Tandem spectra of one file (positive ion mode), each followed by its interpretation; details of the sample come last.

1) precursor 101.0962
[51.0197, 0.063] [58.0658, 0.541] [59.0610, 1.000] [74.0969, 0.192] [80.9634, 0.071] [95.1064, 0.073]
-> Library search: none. Formula: undetermined. Low-mass fragments fit 59.0610 C2H7N2+, 58.0658 C3H8N+. RT = 717 s

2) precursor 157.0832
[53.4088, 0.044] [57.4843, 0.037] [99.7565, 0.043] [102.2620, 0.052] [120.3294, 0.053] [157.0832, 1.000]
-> The ion is C6H14NaO3+. This ion alone may not settle the call. RT = 719 s

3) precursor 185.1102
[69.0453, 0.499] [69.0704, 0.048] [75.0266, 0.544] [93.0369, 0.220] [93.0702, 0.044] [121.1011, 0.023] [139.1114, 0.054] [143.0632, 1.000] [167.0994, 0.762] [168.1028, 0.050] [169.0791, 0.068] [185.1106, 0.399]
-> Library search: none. Formula: undetermined. Losses from the precursor: H2O to 167.0994, C3H6 to 143.0632. Low-mass fragments fit 69.0453 C3H5N2+. RT = 714 s

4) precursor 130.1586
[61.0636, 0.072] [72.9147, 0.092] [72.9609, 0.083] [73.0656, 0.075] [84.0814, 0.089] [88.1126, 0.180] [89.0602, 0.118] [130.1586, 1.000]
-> The ion is C8H20N+. RT = 716 s

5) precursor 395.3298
[69.0704, 0.185][C5H9+] [77.9473, 0.027] [81.0705, 0.032][C6H9+] [83.0859, 0.041][C6H11+] [113.9340, 0.034] [118.1516, 0.029] [158.8847, 0.038] [173.0957, 0.084][C12H13O+] [185.2255, 0.033][C13H29+] [269.1882, 0.055] [363.8047, 0.042] [395.3295, 1.000][precursor]
-> Ion formula probably C28H43O+. Confidence 0.74. RT = 725 s.
Candidates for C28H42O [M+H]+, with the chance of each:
- Cc1c2c(cc3c1CCC1(C)C3CCC1C(C)CCC(C)C(C)C)CCC(=O)C2, p=0.42
- COC1=Cc2ccc3c(c2CC1)CCC1(C)C3CCC1C(C)CCC(C)C(C)C, p=0.13
- CC(C)C(C)CCC(C)C1CCC2C3=CC=C4C=C(O)C=CC4(C)C3CCC21C, p=0.03
- not listed, p=0.42

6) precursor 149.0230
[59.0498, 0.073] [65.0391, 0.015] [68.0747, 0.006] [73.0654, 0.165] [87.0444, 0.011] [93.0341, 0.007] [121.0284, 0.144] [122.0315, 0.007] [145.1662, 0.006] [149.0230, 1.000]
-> The ion is C8H5O3+. This scan alone may not settle the call. RT = 708 s

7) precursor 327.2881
[67.0547, 0.221][C5H7+] [69.0704, 0.313][C5H9+] [71.0861, 0.073][C5H11+] [75.0266, 1.000] [81.0704, 0.469][C6H9+] [83.0859, 0.354][C6H11+] [91.0546, 0.058][C7H7+] [93.0369, 0.318] [93.0702, 0.072][C7H9+] [95.0859, 0.365][C7H11+] [97.1013, 0.251][C7H13+] [98.9844, 0.207] [105.0699, 0.053][C8H9+] [109.1012, 0.213][C8H13+] [117.0729, 0.190] [119.0856, 0.073][C9H11+] [121.1012, 0.106][C9H13+] [123.1169, 0.091][C9H15+] [133.1011, 0.199][C10H13+] [147.1161, 0.115][C11H15+] [161.1327, 0.063][C12H17+] [163.1477, 0.057][C12H19+] [175.1479, 0.068][C13H19+] [245.2268, 0.241][C18H29+] [263.2372, 0.109][C18H31O+] [286.2179, 0.085] [299.0388, 0.061] [304.2303, 0.245]
-> Ion formula probably C20H39O3+. This spectrum alone may not be enough to confirm it. Confidence 0.62. RT = 713 s

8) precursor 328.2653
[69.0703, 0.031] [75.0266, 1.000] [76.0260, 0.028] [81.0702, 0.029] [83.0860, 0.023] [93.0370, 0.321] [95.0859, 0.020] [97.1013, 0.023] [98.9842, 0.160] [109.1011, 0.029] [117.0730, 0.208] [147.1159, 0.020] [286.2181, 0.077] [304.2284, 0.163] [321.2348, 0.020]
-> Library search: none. Formula candidates: C19H38NOS+ (score 0.36, explains 60%). RT = 723 s

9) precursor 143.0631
[53.0749, 0.026] [69.0453, 0.498][C3H5N2+] [75.0266, 0.213][C3H7S+] [85.9331, 0.031] [93.0371, 0.065] [109.0606, 0.034] [118.0558, 0.037] [143.0632, 1.000][precursor]
-> C6H11N2S+; most likely C6H10N2S as [M+H]+. No structure assigned. This scan alone may not settle the call. Confidence 0.81. RT = 705 s.
Candidates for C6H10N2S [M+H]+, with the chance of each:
- 3-imidazol-1-ylpropane-1-thiol, SCCCn1ccnc1, p=0.23
- not listed, p=0.77

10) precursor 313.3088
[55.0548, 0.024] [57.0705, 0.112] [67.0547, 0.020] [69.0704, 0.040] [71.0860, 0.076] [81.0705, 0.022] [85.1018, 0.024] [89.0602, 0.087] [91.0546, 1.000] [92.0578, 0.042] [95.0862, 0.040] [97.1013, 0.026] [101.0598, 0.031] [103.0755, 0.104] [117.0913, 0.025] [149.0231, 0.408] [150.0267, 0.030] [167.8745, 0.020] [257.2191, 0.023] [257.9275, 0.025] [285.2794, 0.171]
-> C20H41O2+; most likely C20H40O2 as [M+H]+. No structure assigned. RT = 723 s

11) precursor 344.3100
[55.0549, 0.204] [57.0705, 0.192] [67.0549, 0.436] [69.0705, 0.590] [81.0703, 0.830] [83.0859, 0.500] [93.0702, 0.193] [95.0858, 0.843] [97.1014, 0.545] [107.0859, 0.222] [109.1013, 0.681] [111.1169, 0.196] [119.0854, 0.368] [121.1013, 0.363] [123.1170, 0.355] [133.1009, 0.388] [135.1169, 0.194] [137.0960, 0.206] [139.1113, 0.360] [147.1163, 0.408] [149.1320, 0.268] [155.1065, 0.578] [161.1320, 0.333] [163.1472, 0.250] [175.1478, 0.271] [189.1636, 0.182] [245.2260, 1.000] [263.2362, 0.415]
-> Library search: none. Formula: undetermined. Low-mass fragments fit 137.0960 C9H13O+, 135.1169 C10H15+, 133.1009 C10H13+, 123.1170 C9H15+, 121.1013 C9H13+, 119.0854 C9H11+, 111.1169 C8H15+, 109.1013 C8H13+, 107.0859 C8H11+, 97.1014 C7H13+, 95.0858 C7H11+, 93.0702 C7H9+, 83.0859 C6H11+, 81.0703 C6H9+, 69.0705 C5H9+, 67.0549 C5H7+, 57.0705 C4H9+, 55.0549 C4H7+. RT = 718 s

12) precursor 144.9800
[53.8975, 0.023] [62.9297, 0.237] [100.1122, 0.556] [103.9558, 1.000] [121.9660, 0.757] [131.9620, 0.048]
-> Reads as inorganic or metal-containing ion. Confidence 0.80. RT = 711 s

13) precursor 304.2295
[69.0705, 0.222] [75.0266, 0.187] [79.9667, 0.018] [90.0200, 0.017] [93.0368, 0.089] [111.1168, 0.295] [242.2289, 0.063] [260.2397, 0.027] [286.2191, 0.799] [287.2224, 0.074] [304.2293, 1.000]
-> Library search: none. Formula candidates: C16H34NO2S+ (score 0.63, explains 74%). Top candidate: [M+H]+ of C16H33NO2S. Under C16H34NO2S+: fragments: 286.2191 C16H32NOS+, 111.1168 C8H15+, 93.0368 C3H9OS+, 75.0266 C3H7S+, 69.0705 C5H9+. Losses from the precursor: H2O to 286.2191. RT = 713 s

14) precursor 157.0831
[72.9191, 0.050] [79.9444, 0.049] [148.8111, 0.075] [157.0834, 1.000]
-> The ion is C6H14NaO3+. This ion alone may not settle the call. RT = 709 s

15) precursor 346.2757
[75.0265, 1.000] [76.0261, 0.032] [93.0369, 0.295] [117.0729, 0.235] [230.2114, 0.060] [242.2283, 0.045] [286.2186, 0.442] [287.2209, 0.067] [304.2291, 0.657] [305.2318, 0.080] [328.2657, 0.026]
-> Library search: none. Formula candidates: C19H40NO2S+ (score 0.18, explains 80%). Losses from the precursor: C3H6 to 304.2291. RT = 721 s

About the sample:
Listed for the study as a whole: Bacteria, Fungi
Instrument: Q Exactive Plus
Material: building material coupon swab
Setting: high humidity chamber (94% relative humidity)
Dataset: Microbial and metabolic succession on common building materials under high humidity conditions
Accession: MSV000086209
